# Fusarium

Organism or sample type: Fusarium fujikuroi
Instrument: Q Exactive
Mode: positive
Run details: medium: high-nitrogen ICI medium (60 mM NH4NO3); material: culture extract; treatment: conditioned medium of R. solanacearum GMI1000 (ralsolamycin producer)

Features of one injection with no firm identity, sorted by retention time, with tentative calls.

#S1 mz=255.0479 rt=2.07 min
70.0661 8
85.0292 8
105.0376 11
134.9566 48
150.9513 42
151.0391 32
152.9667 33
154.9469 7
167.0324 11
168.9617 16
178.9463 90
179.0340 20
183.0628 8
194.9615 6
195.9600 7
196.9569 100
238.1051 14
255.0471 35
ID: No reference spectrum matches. No confident formula. By mass alone: 85.0292 C4H5O2+.

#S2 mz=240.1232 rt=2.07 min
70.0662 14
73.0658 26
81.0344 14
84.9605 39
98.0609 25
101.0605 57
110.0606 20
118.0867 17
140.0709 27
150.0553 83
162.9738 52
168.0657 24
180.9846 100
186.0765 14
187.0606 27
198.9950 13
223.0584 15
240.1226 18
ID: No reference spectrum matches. No confident formula. By mass alone: 140.0709 C7H10NO2+, 118.0867 C5H12NO2+, 110.0606 C6H8NO+, 101.0605 C5H9O2+, 98.0609 C5H8NO+, 81.0344 C5H5O+.

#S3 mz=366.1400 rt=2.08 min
73.0658 25 C4H9O+
79.0222 16
81.0345 17 C5H5O+
99.0449 16 C5H7O2+
101.0604 26 C5H9O2+
117.0550 39 C5H9O3+
129.0551 40 C6H9O3+
143.0707 52
145.0499 100 C6H9O4+
153.9494 33
171.9599 28
173.0447 34 C7H9O5+
187.0603 25 C8H11O5+
203.0552 23 C8H11O6+
205.0012 18
215.0552 72 C9H11O6+
259.9914 19
333.1181 31
ID: Tentative composition C14H24NO10+. Another ion of the same compound would help confirm this.

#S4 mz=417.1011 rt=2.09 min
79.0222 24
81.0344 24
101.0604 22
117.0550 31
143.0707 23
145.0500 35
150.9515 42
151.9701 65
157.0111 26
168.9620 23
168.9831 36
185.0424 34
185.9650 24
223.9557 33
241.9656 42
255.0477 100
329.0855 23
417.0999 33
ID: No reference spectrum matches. No confident formula. By mass alone: 117.0550 C5H9O3+, 101.0604 C5H9O2+, 81.0344 C5H5O+.

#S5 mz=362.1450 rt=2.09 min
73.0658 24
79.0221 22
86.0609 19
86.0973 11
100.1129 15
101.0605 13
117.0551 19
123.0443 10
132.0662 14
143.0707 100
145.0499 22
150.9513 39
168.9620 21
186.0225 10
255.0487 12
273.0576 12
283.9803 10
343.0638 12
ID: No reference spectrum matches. No confident formula. By mass alone: 132.0662 C5H10NO3+, 123.0443 C7H7O2+, 117.0551 C5H9O3+, 101.0605 C5H9O2+, 100.1129 C6H14N+, 86.0973 C5H12N+, 86.0609 C4H8NO+, 73.0658 C4H9O+.

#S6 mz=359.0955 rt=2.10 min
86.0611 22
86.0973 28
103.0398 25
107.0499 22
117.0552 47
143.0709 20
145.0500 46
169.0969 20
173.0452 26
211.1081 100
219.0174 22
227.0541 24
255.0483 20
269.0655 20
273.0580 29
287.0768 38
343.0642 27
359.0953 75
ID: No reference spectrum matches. No confident formula. Precursor loses C5H8O4 to 227.0541. By mass alone: 117.0552 C5H9O3+, 107.0499 C7H7O+, 103.0398 C4H7O3+, 86.0973 C5H12N+. Possible markers: 86.0973 (leucine or isoleucine immonium).

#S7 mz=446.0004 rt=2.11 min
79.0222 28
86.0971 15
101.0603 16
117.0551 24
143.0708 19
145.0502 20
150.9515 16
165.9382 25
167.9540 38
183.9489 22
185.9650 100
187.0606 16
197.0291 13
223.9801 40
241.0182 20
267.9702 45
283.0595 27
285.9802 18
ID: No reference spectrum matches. No confident formula. By mass alone: 145.0502 C6H9O4+, 117.0551 C5H9O3+, 101.0603 C5H9O2+, 86.0971 C5H12N+.

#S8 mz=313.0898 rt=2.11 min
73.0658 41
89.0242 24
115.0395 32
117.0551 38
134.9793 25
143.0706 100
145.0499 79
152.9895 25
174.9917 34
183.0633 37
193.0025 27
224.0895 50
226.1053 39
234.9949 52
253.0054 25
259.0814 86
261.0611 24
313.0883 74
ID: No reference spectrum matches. No confident formula. By mass alone: 117.0551 C5H9O3+, 115.0395 C5H7O3+, 89.0242 C3H5O3+.

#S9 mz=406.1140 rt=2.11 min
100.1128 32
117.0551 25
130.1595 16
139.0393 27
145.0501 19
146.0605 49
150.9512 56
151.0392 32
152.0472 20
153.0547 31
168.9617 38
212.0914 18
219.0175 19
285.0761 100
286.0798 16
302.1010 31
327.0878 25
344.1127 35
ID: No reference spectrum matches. No confident formula. By mass alone: 145.0501 C6H9O4+, 139.0393 C7H7O3+, 130.1595 C8H20N+, 117.0551 C5H9O3+, 100.1128 C6H14N+.

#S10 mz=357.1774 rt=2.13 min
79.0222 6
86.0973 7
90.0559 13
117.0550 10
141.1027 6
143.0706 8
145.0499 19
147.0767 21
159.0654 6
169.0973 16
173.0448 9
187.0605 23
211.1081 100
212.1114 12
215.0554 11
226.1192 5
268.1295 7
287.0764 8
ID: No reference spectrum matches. No confident formula. By mass alone: 147.0767 C5H11N2O3+, 141.1027 C7H13N2O+, 117.0550 C5H9O3+, 90.0559 C3H8NO2+, 86.0973 C5H12N+.

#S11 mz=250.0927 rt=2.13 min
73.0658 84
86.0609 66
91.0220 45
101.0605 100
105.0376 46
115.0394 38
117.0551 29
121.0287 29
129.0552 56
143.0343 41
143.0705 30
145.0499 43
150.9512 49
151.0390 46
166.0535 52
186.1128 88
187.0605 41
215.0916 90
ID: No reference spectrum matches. No confident formula. By mass alone: 129.0552 C6H9O3+, 117.0551 C5H9O3+, 115.0394 C5H7O3+, 101.0605 C5H9O2+, 86.0609 C4H8NO+.

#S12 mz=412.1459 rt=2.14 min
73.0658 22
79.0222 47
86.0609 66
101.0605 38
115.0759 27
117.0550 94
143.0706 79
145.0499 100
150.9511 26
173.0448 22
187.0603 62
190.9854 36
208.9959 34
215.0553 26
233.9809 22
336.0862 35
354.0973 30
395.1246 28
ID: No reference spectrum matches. No confident formula. By mass alone: 117.0550 C5H9O3+, 115.0759 C6H11O2+, 101.0605 C5H9O2+, 86.0609 C4H8NO+.

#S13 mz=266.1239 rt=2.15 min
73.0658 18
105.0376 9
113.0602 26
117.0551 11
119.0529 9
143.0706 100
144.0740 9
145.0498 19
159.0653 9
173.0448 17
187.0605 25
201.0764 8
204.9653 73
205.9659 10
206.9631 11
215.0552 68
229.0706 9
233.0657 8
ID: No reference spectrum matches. No confident formula. By mass alone: 117.0551 C5H9O3+, 113.0602 C6H9O2+.

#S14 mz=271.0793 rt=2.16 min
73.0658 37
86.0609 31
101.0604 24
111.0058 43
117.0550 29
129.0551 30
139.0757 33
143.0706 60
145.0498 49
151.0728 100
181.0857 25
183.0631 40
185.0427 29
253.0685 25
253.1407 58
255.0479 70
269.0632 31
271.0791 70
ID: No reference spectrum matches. No confident formula. By mass alone: 129.0551 C6H9O3+, 117.0550 C5H9O3+, 101.0604 C5H9O2+, 86.0609 C4H8NO+.

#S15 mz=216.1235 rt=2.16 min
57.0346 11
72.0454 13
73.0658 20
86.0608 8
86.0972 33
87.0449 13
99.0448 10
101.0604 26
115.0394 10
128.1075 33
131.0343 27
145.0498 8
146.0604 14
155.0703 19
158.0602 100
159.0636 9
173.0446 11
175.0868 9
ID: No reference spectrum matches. No confident formula. By mass alone: 128.1075 C7H14NO+, 115.0394 C5H7O3+, 101.0604 C5H9O2+, 99.0448 C5H7O2+, 87.0449 C4H7O2+, 86.0972 C5H12N+, 86.0608 C4H8NO+, 73.0658 C4H9O+. Possible markers: 86.0972 (leucine or isoleucine immonium).
